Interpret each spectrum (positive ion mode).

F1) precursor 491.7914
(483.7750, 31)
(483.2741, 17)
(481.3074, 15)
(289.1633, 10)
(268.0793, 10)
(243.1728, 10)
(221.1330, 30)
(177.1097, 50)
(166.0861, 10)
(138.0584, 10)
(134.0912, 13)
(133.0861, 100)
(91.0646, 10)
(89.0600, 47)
By mass alone: 89.0600 C4H9O2+. No formula scored well. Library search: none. RT 3.6 min.

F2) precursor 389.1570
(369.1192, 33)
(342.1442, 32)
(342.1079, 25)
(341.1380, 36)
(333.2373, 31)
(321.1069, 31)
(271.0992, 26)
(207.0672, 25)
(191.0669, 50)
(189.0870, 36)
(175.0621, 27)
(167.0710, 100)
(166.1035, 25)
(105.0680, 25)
Tentative composition C19H26NaO7+. RT 3.6 min.

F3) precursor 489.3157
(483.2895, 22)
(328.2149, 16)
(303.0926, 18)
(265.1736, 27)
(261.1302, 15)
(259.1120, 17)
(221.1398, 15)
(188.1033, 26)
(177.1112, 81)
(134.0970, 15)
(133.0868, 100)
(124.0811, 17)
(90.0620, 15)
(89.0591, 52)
By mass alone: 134.0970 C9H12N+, 89.0591 C4H9O2+. No formula scored well. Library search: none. RT 3.6 min.

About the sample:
Organism: Homo sapiens
Acquired on: maXis
Preparation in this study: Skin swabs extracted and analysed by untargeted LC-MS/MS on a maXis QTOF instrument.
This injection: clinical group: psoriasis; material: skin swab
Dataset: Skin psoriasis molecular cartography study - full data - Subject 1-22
Tags: Skin, Psoriasis
